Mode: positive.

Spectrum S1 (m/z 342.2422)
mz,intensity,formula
229.1536,100,C11H21N2O3+
70.0675,27,
231.1693,15,C11H23N2O3+
86.0907,14,
183.1514,12,
227.1007,11,C10H15N2O4+
230.1490,11,C10H20N3O3+
132.1047,10,
163.0821,9,
129.1037,8,C6H13N2O+
Annotation: [M+H]+ of C17H31N3O4; a weak lead is diprotin A, CCC(C)C(N)C(=O)N1CCCC1C(=O)NC(C(=O)O)C(C)CC or something close to it. This scan alone may not settle the call. (p = 0.51). Observed at 2.5 min.
Chance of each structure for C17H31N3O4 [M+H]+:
- diprotin A, CCC(C)C(N)C(=O)N1CCCC1C(=O)NC(C(=O)O)C(C)CC, p=17%
- Leu-Pro-Ile, CCC(C)C(NC(=O)C1CCCN1C(=O)C(N)CC(C)C)C(=O)O, p=3%
- Ile-Pro-Leu, CCC(C)C(N)C(=O)N1CCCC1C(=O)NC(CC(C)C)C(=O)O, p=3%
- not listed, p=77%

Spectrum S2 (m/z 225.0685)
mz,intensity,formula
179.0606,100,C12H7N2+ (CH2O2 lost)
207.0551,46,C13H7N2O+ (H2O lost)
225.0691,23,
180.0624,20,
171.0534,12,C10H7N2O+ (C3H2O lost)
197.0644,5,
198.0907,5,
152.0351,5,
138.0679,4,
178.0345,4,
Annotation: C13H8N2O2, seen as [M+H]+; assigned to phenazine-1-carboxylic acid, O=C(O)c1cccc2nc3ccccc3nc12. This scan alone may not settle the call. (p = 0.90). Observed at 2.8 min.
Chance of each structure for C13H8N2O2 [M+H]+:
- phenazine-1-carboxylic acid, O=C(O)c1cccc2nc3ccccc3nc12, p=90%
- not listed, p=10%

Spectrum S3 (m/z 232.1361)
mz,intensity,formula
232.1354,100,C14H18NO2+ (precursor)
175.0622,98,
147.0646,34,
230.1623,16,
176.0640,14,
133.0513,11,
132.0460,11,C8H6NO+
172.0665,9,
190.0900,9,
159.0500,8,
Annotation: Best ion formula, uncertain: C14H18NO2+. This scan alone may not settle the call. (p = 0.73). Observed at 3.5 min.
Chance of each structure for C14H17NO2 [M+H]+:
- 3-hydroxy-2-pentyl-1H-quinolin-4-one, CCCCCc1nc2ccccc2c(O)c1O (in silico), p=11%
- not listed, p=89%

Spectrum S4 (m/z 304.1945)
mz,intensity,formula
286.1782,100,C18H24NO2+ (H2O lost)
159.0700,33,
198.0893,23,
304.1933,15,C18H26NO3+ (precursor)
172.0749,13,C11H10NO+
288.1842,12,
176.0718,11,C10H10NO2+
146.0589,11,C9H8NO+
175.0664,10,
162.0510,10,
Annotation: Best ion formula, uncertain: C18H26NO3+. (p = 0.61). Observed at 4.1 min.

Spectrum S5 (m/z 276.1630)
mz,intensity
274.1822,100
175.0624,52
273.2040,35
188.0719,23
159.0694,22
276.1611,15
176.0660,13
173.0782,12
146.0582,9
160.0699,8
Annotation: Likely formula C16H21NO3 ([M+H]+, ion C16H22NO3+). Much of the strong signal is not assigned to this ion. Observed at 4.4 min.

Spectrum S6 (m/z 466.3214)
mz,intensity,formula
337.2539,100,C24H33O+
412.2824,44,C26H38NO3+ (3 H2O lost)
227.1732,31,
209.1298,27,
295.2381,22,
199.1483,21,C15H19+
413.2823,21,
319.2391,20,C24H31+
320.2455,16,C16H34NO5+
338.2556,14,
Annotation: Best ion formula, uncertain: C26H44NO6+. Class: Steroids and steroid derivatives. (p = 0.88). Observed at 3.6 min.

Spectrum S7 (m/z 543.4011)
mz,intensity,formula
272.2011,100,C18H26NO+
273.2042,14,
270.1822,14,C18H24NO+
271.1889,4,
Annotation: Best ion formula, uncertain: C36H51N2O2+. (p = 0.82). Observed at 4.6 min.

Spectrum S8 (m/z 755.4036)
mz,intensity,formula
229.1521,100,
440.2485,65,
212.1020,60,C9H14N3O3+
441.2454,35,
184.1090,21,C8H14N3O2+
230.1541,17,
70.0675,15,
203.0613,14,
343.1990,14,
282.0997,11,
Annotation: Likely formula C33H54N8O12 ([M+H]+, ion C33H55N8O12+). This scan alone may not settle the call. (p = 0.82). Observed at 2.7 min.

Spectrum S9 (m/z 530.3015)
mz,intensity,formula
229.1535,100,C11H21N2O3+
155.0801,27,
230.1547,17,
217.1310,15,
127.0879,13,C6H11N2O+
245.1301,11,
286.1732,11,
383.2340,10,C23H31N2O3+
120.0848,10,
218.1419,9,
Annotation: [M+H]+ of C27H39N5O6; a weak lead is CCC(C)C(NC(=O)C1CCCN1C(=O)CNC(=O)C1CCCN1C(=O)C(N)Cc1ccccc1)C(=O)O or something close to it. (p = 0.52). Observed at 2.7 min.
Chance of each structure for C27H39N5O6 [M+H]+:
- CCC(C)C(NC(=O)C1CCCN1C(=O)CNC(=O)C1CCCN1C(=O)C(N)Cc1ccccc1)C(=O)O, p=36%
- CC(C)CC(NC(=O)C1CCCN1C(=O)CNC(=O)C1CCCN1C(=O)C(N)Cc1ccccc1)C(=O)O (in silico), p=8%
- CCC(C)C(NC(=O)C1CCCN1C(=O)C(Cc1ccccc1)NC(=O)C1CCCN1C(=O)CN)C(=O)O, p=4%
- not listed, p=52%

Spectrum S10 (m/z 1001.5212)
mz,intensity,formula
594.3214,100,
337.2246,82,
230.1117,81,
365.2176,59,
1001.5104,52,C50H69N10O12+ (precursor)
338.2204,44,
595.3239,38,
301.1924,30,
229.1498,26,
252.1348,25,C12H18N3O3+
Annotation: Likely formula C50H68N10O12 ([M+H]+, ion C50H69N10O12+). This scan alone may not settle the call. (p = 0.88). Observed at 2.9 min.
Chance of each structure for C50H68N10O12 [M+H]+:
- CCC(C)C(NC(=O)C1CCCN1C(=O)CNC(=O)C1CCCN1C(=O)C(Cc1ccccc1)NC(=O)C1CCCN1C(=O)C(N)Cc1ccc(O)cc1)C(=O)N1CCCC1C(=O)NC(CC(N)=O)C(=O)O, p=39%
- not listed, p=61%

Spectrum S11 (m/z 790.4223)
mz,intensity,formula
383.2283,100,
229.1530,49,C11H21N2O3+
286.1740,27,
790.4114,21,C41H56N7O9+ (precursor)
261.1223,20,
233.1285,16,C13H17N2O2+
384.2281,15,
155.0845,12,C12H11+
136.0768,10,C8H10NO+
408.1870,8,
Annotation: Likely formula C41H55N7O9 ([M+H]+, ion C41H56N7O9+). This scan alone may not settle the call. (p = 0.82). Observed at 3.1 min.
Chance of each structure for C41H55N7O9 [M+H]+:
- CCC(C)C(NC(=O)C1CCCN1C(=O)CNC(=O)C1CCCN1C(=O)C(Cc1ccccc1)NC(=O)C1CCCN1C(=O)C(N)Cc1ccc(O)cc1)C(=O)O, p=49%
- not listed, p=51%

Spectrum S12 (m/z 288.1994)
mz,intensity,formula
270.1839,100,C18H24NO+ (H2O lost)
159.0675,57,
271.1899,25,
288.1965,25,C18H26NO2+ (precursor)
286.1786,21,
172.0768,19,C11H10NO+
160.0737,13,
184.0768,9,
198.0930,8,
175.0665,7,
Annotation: Best ion formula, uncertain: C18H26NO2+. This scan alone may not settle the call. (p = 0.72). Observed at 3.9 min.

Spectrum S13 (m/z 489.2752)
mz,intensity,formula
233.1286,100,C13H17N2O2+
261.1231,75,C14H17N2O3+
211.1416,70,
183.1468,60,
245.1266,43,
136.0764,37,C8H10NO+
279.1338,35,C14H19N2O4+
263.1358,23,C9H19N4O5+
376.1919,22,C24H26NO3+
262.1256,16,
Annotation: [M+H]+ of C25H36N4O6; a weak lead is CC(C)CC(N)C(=O)N1CCCC1C(=O)NC(Cc1ccc(O)cc1)C(=O)N1CCCC1C(=O)O or something close to it. This scan alone may not settle the call. (p = 0.52). Observed at 2.5 min.
Chance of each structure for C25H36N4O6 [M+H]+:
- CC(C)CC(N)C(=O)N1CCCC1C(=O)NC(Cc1ccc(O)cc1)C(=O)N1CCCC1C(=O)O, p=27%
- CCC(C)C(N)C(=O)N1CCCC1C(=O)NC(Cc1ccc(O)cc1)C(=O)N1CCCC1C(=O)O (in silico), p=4%
- not listed, p=69%

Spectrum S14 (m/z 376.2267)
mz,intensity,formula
229.1543,100,C11H21N2O3+
120.0814,20,C8H10N+
211.0753,12,
244.1685,11,C16H22NO+
218.1061,10,
263.1316,10,
167.0829,9,C8H11N2O2+
140.0898,9,
182.0814,8,C9H12NO3+
170.0576,8,
Annotation: Likely formula C20H29N3O4 ([M+H]+, ion C20H30N3O4+). This scan alone may not settle the call. (p = 0.74). Observed at 2.7 min.
Chance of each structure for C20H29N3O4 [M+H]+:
- Phe-Pro-Ile, CCC(C)C(NC(=O)C1CCCN1C(=O)C(N)Cc1ccccc1)C(=O)O, p=28%
- CC(C)C(NC(=O)C1CCN(C(=O)C(N)Cc2ccccc2)CC1)C(=O)O, p=7%
- not listed, p=65%

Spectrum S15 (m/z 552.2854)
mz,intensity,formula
439.1923,100,
552.2785,70,C27H39N5NaO6+ (precursor)
229.1542,43,
211.1382,35,C6H19N4O4+
342.1428,19,
440.1838,17,
296.1355,14,
183.1507,12,C10H19N2O+
326.2115,10,
251.1498,9,
Annotation: Best ion formula, uncertain: C27H39N5NaO6+. Another ion of the same compound would help confirm this. (p = 0.60). Observed at 2.9 min.

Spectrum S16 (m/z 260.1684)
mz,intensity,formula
260.1653,100,C16H22NO2+ (precursor)
175.0620,58,
186.0552,14,
258.1513,10,
147.0670,10,
146.0608,10,C9H8NO+
176.0681,8,
188.0702,7,C11H10NO2+ (C5H12 lost)
202.0846,3,C12H12NO2+ (C4H10 lost)
189.0767,3,
Annotation: Likely formula C16H21NO2 ([M+H]+, ion C16H22NO2+). (p = 0.76). Observed at 4.4 min.
Chance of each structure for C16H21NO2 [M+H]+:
- 2-heptyl-3-hydroxy-4(1H)-Quinolone, CCCCCCCc1nc2ccccc2c(O)c1O, p=25%
- not listed, p=75%

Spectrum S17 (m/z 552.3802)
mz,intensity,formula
229.1530,100,C11H21N2O3+
211.1420,54,
183.1512,34,C10H19N2O+
230.1630,17,
86.0960,16,C5H12N+
212.1440,12,
306.2115,8,C12H28N5O4+
439.2790,7,C23H39N2O6+
324.2282,7,C17H30N3O3+
413.6949,7,
Annotation: Likely formula C28H49N5O6 ([M+H]+, ion C28H50N5O6+). (p = 0.76). Observed at 3.1 min.
Chance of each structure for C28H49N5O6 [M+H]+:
- CC(C)CC(N)C(=O)N1CCCC1C(=O)NC(CC(C)C)C(=O)N1CCCC1C(=O)NC(CC(C)C)C(=O)O, p=15%
- CCC(C)C(N)C(=O)N1CCCC1C(=O)NC(C(=O)N1CCCC1C(=O)NC(C(=O)O)C(C)CC)C(C)CC (in silico), p=3%
- not listed, p=82%

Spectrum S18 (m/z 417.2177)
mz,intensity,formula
155.0818,100,C7H11N2O2+
127.0892,40,
216.1235,22,C10H18NO4+
120.0818,22,C8H10N+
116.0729,21,
70.0677,14,
202.1144,14,
217.1310,12,
156.0835,12,
274.1599,10,C20H20N+
Annotation: Likely formula C21H28N4O5 ([M+H]+, ion C21H29N4O5+). Class: Polypeptides. This scan alone may not settle the call. (p = 0.86). Observed at 2.5 min.
Chance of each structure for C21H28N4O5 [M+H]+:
- NCC(=O)N1CCCC1C(=O)NC(Cc1ccccc1)C(=O)N1CCCC1C(=O)O (in silico), p=12%
- not listed, p=88%

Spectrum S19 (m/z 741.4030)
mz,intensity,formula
230.1143,100,
365.2165,46,
512.2833,46,
337.2267,41,
155.0851,34,C12H11+
741.3983,34,C36H53N8O9+ (precursor)
217.1336,29,C13H17N2O+
484.2968,25,
183.1466,21,
594.3138,18,
Annotation: [M+H]+ of C36H52N8O9; a weak lead is CCC(C)C(NC(=O)C1CCCN1C(=O)CNC(=O)C1CCCN1C(=O)C(N)Cc1ccccc1)C(=O)N1CCCC1C(=O)NC(CC(N)=O)C(=O)O or something close to it. (p = 0.59). Observed at 2.7 min.
Chance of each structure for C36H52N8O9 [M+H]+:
- CCC(C)C(NC(=O)C1CCCN1C(=O)CNC(=O)C1CCCN1C(=O)C(N)Cc1ccccc1)C(=O)N1CCCC1C(=O)NC(CC(N)=O)C(=O)O, p=59%
- CC(C)CC(NC(=O)C1CCCN1C(=O)CNC(=O)C1CCCN1C(=O)C(N)Cc1ccccc1)C(=O)N1CCCC1C(=O)NC(CC(N)=O)C(=O)O (in silico), p=3%
- not listed, p=38%

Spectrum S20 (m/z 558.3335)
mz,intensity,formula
360.1905,100,
263.1368,61,
361.1917,22,
70.0717,10,
230.1510,10,C10H20N3O3+
229.1534,8,C11H21N2O3+
185.0878,7,
171.1482,6,C9H19N2O+
126.0583,6,
195.1127,6,C10H15N2O2+
Annotation: [M+H]+ of C29H43N5O6; probably CC(C)C(N)C(=O)NC(C(=O)N1CCCC1C(=O)N1CCCC1C(=O)NC(Cc1ccccc1)C(=O)O)C(C)C or a near isomer. This scan alone may not settle the call. (p = 0.74). Observed at 2.7 min.
Chance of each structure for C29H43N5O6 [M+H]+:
- CC(C)C(N)C(=O)NC(C(=O)N1CCCC1C(=O)N1CCCC1C(=O)NC(Cc1ccccc1)C(=O)O)C(C)C, p=74%
- not listed, p=26%

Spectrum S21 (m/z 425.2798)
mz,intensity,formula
211.1429,100,C11H19N2O2+
215.1397,76,C10H19N2O3+
169.1328,67,C9H17N2O+
183.1485,57,C10H19N2O+
197.1288,42,C10H17N2O2+
86.0969,21,C5H12N+
216.1387,17,C14H18NO+
185.1612,17,
289.0129,13,
184.1567,12,
Annotation: Likely formula C21H36N4O5 ([M+H]+, ion C21H37N4O5+). This scan alone may not settle the call. (p = 0.86). Observed at 2.5 min.
Chance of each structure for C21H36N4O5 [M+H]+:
- CC(C)CC(N)C(=O)N1CCCC1C(=O)NC(C(=O)N1CCCC1C(=O)O)C(C)C (in silico), p=12%
- CCC(C)C(N)C(=O)N1CCCC1C(=O)NC(C(=O)N1CCCC1C(=O)O)C(C)C (in silico), p=4%
- not listed, p=84%

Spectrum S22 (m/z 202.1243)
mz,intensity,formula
159.0665,100,
202.1214,65,C13H16NO+ (precursor)
160.0727,20,
130.0638,11,C9H8N+ (C4H8O lost)
184.0749,6,
158.0618,3,
173.0819,3,
118.0630,3,
147.0622,3,
120.0492,3,
Annotation: Likely 2-butyl-1H-quinolin-4-one, CCCCc1cc(=O)c2ccccc2[nH]1 (C13H15NO, [M+H]+). (p = 0.74). Observed at 2.9 min.
Chance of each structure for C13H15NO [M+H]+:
- 2-butyl-1H-quinolin-4-one, CCCCc1cc(=O)c2ccccc2[nH]1, p=74%
- 2-(2-methylpropyl)-1H-quinolin-4-one, CC(C)Cc1cc(=O)c2ccccc2[nH]1, p=3%
- not listed, p=23%

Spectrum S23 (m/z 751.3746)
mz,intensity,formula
263.1404,100,
489.2278,89,
261.1222,54,
360.1960,45,
326.1745,37,
233.1325,29,C18H17+
197.1318,25,C15H17+
166.0847,24,
229.1616,21,
181.0949,20,
Annotation: Best ion formula, uncertain: C38H51N6O10+. This scan alone may not settle the call. (p = 0.63). Observed at 2.9 min.
Chance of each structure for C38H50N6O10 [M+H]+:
- CC(C)C(NC(=O)C1CCCN1C(=O)C(N)Cc1ccc(O)cc1)C(=O)NC(CCC(=O)O)C(=O)N1CCCC1C(=O)NC(Cc1ccccc1)C(=O)O, p=42%
- not listed, p=58%

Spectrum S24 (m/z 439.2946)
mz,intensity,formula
183.1492,100,C10H19N2O+
211.1425,99,
229.1546,98,C11H21N2O3+
326.2065,90,C16H28N3O4+
70.0679,37,
213.1140,19,
324.2332,15,
184.1495,13,
167.1114,13,
185.1661,12,C10H21N2O+
Annotation: Likely formula C22H38N4O5 ([M+H]+, ion C22H39N4O5+). Class: Polypeptides. This scan alone may not settle the call. (p = 0.85). Observed at 2.5 min.
Chance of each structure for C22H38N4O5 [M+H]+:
- CCC(C)C(N)C(=O)N1CCCC1C(=O)NC(CC(C)C)C(=O)N1CCCC1C(=O)O (in silico), p=6%
- CC(C)CC(N)C(=O)N1CCCC1C(=O)NC(CC(C)C)C(=O)N1CCCC1C(=O)O (in silico), p=5%
- CCC(C)C(NC(=O)C1CCCN1C(=O)C(N)CC(C)C)C(=O)N1CCCC1C(=O)O (in silico), p=3%
- not listed, p=86%

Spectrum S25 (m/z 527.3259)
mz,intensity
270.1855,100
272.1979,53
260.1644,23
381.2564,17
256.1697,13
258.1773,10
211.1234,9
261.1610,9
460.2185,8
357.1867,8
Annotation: [M+Na]+ of C26H48O9; a weak lead is Rha-C10-C10, CCCCCCCC(CC(=O)O)OC(=O)CC(CCCCCCC)OC1OC(C)C(O)C(O)C1O or something close to it. This scan alone may not settle the call. (p = 0.67). Observed at 4.3 min.
Chance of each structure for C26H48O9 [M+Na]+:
- Rha-C10-C10, CCCCCCCC(CC(=O)O)OC(=O)CC(CCCCCCC)OC1OC(C)C(O)C(O)C1O, p=33%
- CC1OC(OCCCCCCCCCC(=O)OCCCCCCCCCC(=O)O)C(O)C(O)C1O, p=3%
- not listed, p=64%

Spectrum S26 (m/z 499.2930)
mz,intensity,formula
353.2295,100,C18H34NaO5+
183.0990,92,C8H16NaO3+
329.1555,74,
211.1296,37,C10H20NaO3+
187.0596,35,
357.1901,32,
330.1581,16,
288.1988,14,
354.2303,14,
212.1280,14,
Annotation: [M+Na]+ of C24H44O9; a weak lead is CCCCCCCC(CC(=O)O)OC(=O)CC(CCCCC)OC1OC(C)C(O)C(O)C1O or something close to it. Class: Fatty Acyls. (p = 0.52). Observed at 4.8 min.
Chance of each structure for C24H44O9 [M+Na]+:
- CCCCCCCC(CC(=O)O)OC(=O)CC(CCCCC)OC1OC(C)C(O)C(O)C1O, p=14%
- CCCCCCCC(CC(=O)OC(CCCCC)CC(=O)O)OC1OC(C)C(O)C(O)C1O (in silico), p=5%
- not listed, p=81%

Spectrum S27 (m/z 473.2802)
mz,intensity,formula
229.1561,100,
217.1320,29,
247.0458,20,C10H7N4O4+
230.1548,10,C15H20NO+
218.1352,9,
245.1287,9,C14H17N2O2+
263.1286,8,C15H19O4+
376.2136,8,C21H30NO5+ (C4H7N3 lost)
70.0667,7,C4H8N+
226.1194,6,C10H16N3O3+
Annotation: Likely formula C25H36N4O5 ([M+H]+, ion C25H37N4O5+). This scan alone may not settle the call. (p = 0.93). Observed at 2.8 min.
Chance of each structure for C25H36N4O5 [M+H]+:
- CCC(C)C(NC(=O)C1CCCN1C(=O)C(Cc1ccccc1)NC(=O)C1CCCN1)C(=O)O (in silico), p=17%
- CC(C)CC(NC(=O)C1CCCN1C(=O)C(Cc1ccccc1)NC(=O)C1CCCN1)C(=O)O (in silico), p=3%
- not listed, p=80%

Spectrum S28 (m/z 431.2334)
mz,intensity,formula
169.0963,100,C8H13N2O2+
244.1653,66,C11H22N3O3+
217.1377,43,
120.0848,40,
391.2336,37,
215.1391,30,C10H19N2O3+
216.1392,24,C14H18NO+
141.1050,22,
245.1406,18,
271.1180,16,C14H15N4O2+
Annotation: Likely formula C22H30N4O5 ([M+H]+, ion C22H31N4O5+). This scan alone may not settle the call. (p = 0.71). Observed at 2.5 min.
Chance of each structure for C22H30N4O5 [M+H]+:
- CC(N)C(=O)N1CCCC1C(=O)NC(Cc1ccccc1)C(=O)N1CCCC1C(=O)O (in silico), p=14%
- not listed, p=86%

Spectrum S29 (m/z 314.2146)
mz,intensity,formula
159.0678,100,
172.0780,52,
175.0627,39,
184.0794,38,
176.0670,29,
158.0615,28,C10H8NO+
188.0734,26,
160.0743,24,C10H10NO+
162.0566,24,C9H8NO2+
200.1080,21,C13H14NO+
Annotation: Likely formula C20H27NO2 ([M+H]+, ion C20H28NO2+). (p = 0.74). Observed at 4.7 min.

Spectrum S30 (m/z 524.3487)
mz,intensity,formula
197.1290,100,C10H17N2O2+
169.1337,85,C9H17N2O+
213.1600,46,C11H21N2O2+
185.1666,45,C10H21N2O+
310.2085,33,C11H28N5O5+
326.2011,21,C11H28N5O6+
229.1552,20,C11H21N2O3+
215.1379,19,C10H19N2O3+
312.1868,16,C10H26N5O6+
170.1372,14,
Annotation: Likely formula C26H45N5O6 ([M+H]+, ion C26H46N5O6+). This scan alone may not settle the call. (p = 0.75). Observed at 2.7 min.
Chance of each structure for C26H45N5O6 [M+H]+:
- CC(C)CC(NC(=O)C(N)C(C)C)C(=O)N1CCCC1C(=O)NC(C(=O)N1CCCC1C(=O)O)C(C)C, p=43%
- not listed, p=57%

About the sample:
Species: Pseudomonas aeruginosa
Instrument: microTOF LC
Sample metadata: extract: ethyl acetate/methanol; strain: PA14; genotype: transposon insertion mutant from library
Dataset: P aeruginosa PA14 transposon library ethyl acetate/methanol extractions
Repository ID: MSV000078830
